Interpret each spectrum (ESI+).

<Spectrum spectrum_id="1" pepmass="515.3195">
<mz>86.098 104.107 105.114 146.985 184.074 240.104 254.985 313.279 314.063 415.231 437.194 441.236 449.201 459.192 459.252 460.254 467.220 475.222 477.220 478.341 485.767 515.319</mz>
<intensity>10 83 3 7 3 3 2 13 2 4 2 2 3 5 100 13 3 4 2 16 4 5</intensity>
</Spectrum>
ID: Precursor loses C4H8 to 459.252. By mass alone: 104.107 C5H14NO+, 86.098 C5H12N+. Often a marker: 104.107 (choline); isomers are possible. Retention time: 6.7 min.

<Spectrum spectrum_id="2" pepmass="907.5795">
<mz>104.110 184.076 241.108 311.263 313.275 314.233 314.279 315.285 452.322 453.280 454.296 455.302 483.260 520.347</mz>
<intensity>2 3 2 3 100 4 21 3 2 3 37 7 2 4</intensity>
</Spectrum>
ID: Best ion formula, uncertain: C42H89N2O14P2+. Likely class: Glycerophospholipids. Confidence 0.73. Retention time: 6.5 min.

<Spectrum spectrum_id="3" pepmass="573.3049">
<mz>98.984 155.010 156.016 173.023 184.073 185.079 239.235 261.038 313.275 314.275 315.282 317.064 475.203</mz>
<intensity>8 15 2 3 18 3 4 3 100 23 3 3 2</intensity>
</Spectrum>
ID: Probably LPI 16:0, C25H49O12P, as [M+H]+. Confidence 0.88. Retention time: 6.5 min.

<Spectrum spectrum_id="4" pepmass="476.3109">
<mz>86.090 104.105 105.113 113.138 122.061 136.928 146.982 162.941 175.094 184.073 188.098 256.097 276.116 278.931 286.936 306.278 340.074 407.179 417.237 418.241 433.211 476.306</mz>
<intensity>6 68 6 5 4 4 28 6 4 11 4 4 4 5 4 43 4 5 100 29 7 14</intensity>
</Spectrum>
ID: Precursor loses C3H9N to 417.237. Tentatively the lipid LPC O-14:0 (C22H48NO6P, [M+Na]+). Confidence 0.64. Retention time: 6.2 min.

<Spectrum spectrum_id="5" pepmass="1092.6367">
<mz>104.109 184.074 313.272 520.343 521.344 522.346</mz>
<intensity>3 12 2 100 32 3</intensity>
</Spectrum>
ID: Best ion formula, uncertain: C56H97NNaO14P2+. Another ion of the same compound would help confirm this. Much of the strong signal is not assigned to this ion. Retention time: 6.5 min.

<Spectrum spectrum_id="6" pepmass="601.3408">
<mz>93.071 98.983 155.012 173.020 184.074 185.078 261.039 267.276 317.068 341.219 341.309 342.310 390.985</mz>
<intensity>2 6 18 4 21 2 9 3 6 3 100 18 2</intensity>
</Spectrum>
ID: Probably LPI 18:0, C27H53O12P, as [M+H]+. Confidence 0.86. Retention time: 7.0 min.

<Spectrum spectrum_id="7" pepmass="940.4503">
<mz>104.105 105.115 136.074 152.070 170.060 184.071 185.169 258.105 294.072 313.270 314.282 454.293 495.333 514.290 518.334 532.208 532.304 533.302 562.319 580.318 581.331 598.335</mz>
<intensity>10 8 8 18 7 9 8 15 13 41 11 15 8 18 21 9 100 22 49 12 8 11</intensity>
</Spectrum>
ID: By mass alone: 105.115 C3H13N4+, 104.105 C5H14NO+. Retention time: 6.1 min.

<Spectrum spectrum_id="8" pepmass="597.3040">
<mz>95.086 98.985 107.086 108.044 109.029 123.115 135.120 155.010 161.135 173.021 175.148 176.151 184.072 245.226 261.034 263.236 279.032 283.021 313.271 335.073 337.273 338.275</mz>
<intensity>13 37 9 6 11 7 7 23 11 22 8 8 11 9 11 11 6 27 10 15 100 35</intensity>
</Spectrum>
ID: Tentatively the lipid LPI 18:2 (C27H49O12P, [M+H]+). Confidence 0.59. Retention time: 6.3 min.

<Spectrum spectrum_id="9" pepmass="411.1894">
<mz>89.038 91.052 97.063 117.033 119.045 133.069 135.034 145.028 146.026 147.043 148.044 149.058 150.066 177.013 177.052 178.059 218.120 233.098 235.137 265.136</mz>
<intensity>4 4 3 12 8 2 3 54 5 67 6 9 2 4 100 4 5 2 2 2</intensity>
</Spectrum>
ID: [M+H]+ of C23H26N2O5, probably COc1cc(C=CC(=O)NCCCCNC(=O)C=Cc2ccc(O)cc2)ccc1O. This scan alone may not settle the call. Confidence 0.73. Retention time: 4.2 min.
Structure candidates for C23H26N2O5 [M+H]+, most likely first: COc1cc(C=CC(=O)NCCCCNC(=O)C=Cc2ccc(O)cc2)ccc1O 0.73 | something else 0.27

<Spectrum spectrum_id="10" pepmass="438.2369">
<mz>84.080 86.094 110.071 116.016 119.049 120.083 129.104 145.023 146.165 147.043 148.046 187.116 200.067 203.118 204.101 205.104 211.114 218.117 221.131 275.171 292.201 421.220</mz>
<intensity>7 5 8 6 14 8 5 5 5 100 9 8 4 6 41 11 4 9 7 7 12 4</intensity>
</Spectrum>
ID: [M+H]+ of C25H31N3O4; best candidate, uncertain: Dicoumaroyl Spermidine, O=C(C=Cc1ccc(O)cc1)NCCCCNCCCNC(=O)C=Cc1ccc(O)cc1. Likely class: Benzene and substituted derivatives. Confidence 0.70. Retention time: 3.8 min.
Structure candidates for C25H31N3O4 [M+H]+, most likely first: Dicoumaroyl Spermidine, O=C(C=Cc1ccc(O)cc1)NCCCCNCCCNC(=O)C=Cc1ccc(O)cc1 0.70 | O=C1CC(c2ccc(O)cc2)NCCCN(C(=O)C=Cc2ccc(O)cc2)CCCCN1 0.07 | something else 0.23

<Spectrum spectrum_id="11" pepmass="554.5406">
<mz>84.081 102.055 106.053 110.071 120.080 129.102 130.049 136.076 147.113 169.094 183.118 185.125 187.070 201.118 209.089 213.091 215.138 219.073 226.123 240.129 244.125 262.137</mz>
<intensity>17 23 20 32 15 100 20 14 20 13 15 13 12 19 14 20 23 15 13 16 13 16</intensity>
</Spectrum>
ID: By mass alone: 102.055 C4H8NO2+, 84.081 C5H10N+. Often a marker: 84.081 (lysine or pipecolate immonium); isomers are possible. Retention time: 3.5 min.

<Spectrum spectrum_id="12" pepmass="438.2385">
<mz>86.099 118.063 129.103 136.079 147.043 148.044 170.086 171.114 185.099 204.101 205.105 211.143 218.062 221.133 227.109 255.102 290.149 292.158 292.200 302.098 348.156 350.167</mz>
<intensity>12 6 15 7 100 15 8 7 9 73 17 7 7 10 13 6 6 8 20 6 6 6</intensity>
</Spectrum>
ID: [M+H]+ of C25H31N3O4, probably Dicoumaroyl Spermidine, O=C(C=Cc1ccc(O)cc1)NCCCCNCCCNC(=O)C=Cc1ccc(O)cc1. Confidence 0.81. Retention time: 3.6 min.
Structure candidates for C25H31N3O4 [M+H]+, most likely first: Dicoumaroyl Spermidine, O=C(C=Cc1ccc(O)cc1)NCCCCNCCCNC(=O)C=Cc1ccc(O)cc1 0.81 | something else 0.19

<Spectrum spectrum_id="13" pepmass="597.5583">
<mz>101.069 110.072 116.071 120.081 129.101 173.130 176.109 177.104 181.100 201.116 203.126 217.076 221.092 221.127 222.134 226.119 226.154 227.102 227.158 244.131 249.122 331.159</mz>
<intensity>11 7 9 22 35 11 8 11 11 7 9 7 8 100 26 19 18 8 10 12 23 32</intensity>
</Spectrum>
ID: By mass alone: 116.071 C5H10NO2+, 101.069 C4H9N2O+. Retention time: 4.1 min.

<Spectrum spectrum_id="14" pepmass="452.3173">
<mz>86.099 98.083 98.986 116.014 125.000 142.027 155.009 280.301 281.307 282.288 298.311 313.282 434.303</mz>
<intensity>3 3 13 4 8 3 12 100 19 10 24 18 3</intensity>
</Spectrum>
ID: Tentatively the lipid LPE O-17:1 (C22H46NO6P, [M+H]+). Confidence 0.61. Retention time: 7.0 min.

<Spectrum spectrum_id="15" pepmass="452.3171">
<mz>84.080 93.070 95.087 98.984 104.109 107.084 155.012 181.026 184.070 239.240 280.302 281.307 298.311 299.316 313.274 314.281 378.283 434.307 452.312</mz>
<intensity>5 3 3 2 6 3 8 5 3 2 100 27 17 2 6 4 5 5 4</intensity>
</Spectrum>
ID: Ion C22H47NO6P+, likely [M+H]+ of C22H46NO6P; structure open. Likely class: Glycerophospholipids. This scan alone may not settle the call. Confidence 0.85. Retention time: 7.0 min.

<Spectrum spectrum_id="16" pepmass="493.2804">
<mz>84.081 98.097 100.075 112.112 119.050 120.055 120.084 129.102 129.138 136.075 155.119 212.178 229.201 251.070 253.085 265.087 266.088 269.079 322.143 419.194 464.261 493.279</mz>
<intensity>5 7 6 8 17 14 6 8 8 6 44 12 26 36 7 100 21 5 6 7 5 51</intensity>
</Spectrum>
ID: [M+H]+ of C28H36N4O4; a weak lead is O=C1CC2NCCCNCCCCN(CCCN1)C(=O)C1c3c(cccc32)OC1c1ccc(O)cc1 or something close to it. Confidence 0.51. Retention time: 3.4 min.
Structure candidates for C28H36N4O4 [M+H]+, most likely first: O=C1C2c3cc(ccc3OC2c2ccc(O)cc2)C2CC(O)=NCCCN1CCCCNCCCN2 0.27 | O=C1CC2NCCCNCCCCN(CCCN1)C(=O)C=Cc1ccc(O)c(c1)Oc1ccc2cc1 0.15 | O=C1CC2NCCCNCCCCN(CCCN1)C(=O)C1c3c(cccc32)OC1c1ccc(O)cc1 0.14 | something else 0.44

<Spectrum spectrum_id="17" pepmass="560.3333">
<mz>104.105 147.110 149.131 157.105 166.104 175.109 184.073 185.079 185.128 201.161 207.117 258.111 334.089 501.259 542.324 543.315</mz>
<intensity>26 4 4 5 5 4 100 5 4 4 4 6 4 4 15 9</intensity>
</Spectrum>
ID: Precursor loses H2O to 542.324. Ion C28H51NO8P+, likely [M+H]+ of C28H50NO8P; structure open. Likely class: Glycerophospholipids. Confidence 0.95. Retention time: 5.6 min.

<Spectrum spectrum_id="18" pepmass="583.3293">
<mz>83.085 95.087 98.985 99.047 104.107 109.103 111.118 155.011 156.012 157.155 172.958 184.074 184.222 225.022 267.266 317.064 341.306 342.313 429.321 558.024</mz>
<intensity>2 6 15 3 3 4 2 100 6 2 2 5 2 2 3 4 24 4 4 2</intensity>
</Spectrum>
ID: Probably LPI 18:0, C27H53O12P, as [M+H-H2O]+. This scan alone may not settle the call. Confidence 0.71. Retention time: 7.0 min.

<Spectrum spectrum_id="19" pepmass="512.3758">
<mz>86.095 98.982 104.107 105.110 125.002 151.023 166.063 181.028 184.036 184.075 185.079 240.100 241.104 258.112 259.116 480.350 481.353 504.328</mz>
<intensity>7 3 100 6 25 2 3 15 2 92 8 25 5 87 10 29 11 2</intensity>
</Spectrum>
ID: Precursor loses CH4O to 480.350. Ion C25H55NO7P+, likely [M+H]+ of C25H54NO7P; structure open. Retention time: 6.8 min.

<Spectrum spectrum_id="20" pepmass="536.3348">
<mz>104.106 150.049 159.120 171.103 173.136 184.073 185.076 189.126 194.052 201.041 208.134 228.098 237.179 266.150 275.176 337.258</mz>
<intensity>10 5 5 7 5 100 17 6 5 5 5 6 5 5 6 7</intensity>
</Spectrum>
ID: Probably PC 18:1, C26H50NO8P, as [M+H]+. Confidence 0.84. Retention time: 5.4 min.

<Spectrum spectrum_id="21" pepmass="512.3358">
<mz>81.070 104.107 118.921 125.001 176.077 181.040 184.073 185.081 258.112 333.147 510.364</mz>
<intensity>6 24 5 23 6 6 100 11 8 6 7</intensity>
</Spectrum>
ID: Tentatively the lipid LPC 16:0;O (C24H50NO8P, [M+H]+). Confidence 0.94. Retention time: 6.1 min.

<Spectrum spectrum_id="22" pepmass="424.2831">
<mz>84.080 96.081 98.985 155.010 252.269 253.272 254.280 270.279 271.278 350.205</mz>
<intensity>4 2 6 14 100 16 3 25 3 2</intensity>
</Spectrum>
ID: Probably LPE O-15:1, C20H42NO6P, as [M+H]+. Confidence 0.88. Retention time: 6.5 min.

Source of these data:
Sample origin: Mus musculus
Mass spectrometer: maXis
Sample: health: healthy; treatment: gavage of phenylalanocholic, leucocholic and tyrosocholic acid mix; method: C18 reverse phase, ESI positive, maXis Impact HD; background: antibiotic treated (ampicillin, vancomycin, neomycin, metronidazole); material: stomach; extract: methanol-water (7:3)
Title: Antibiotic Mice All Tissue
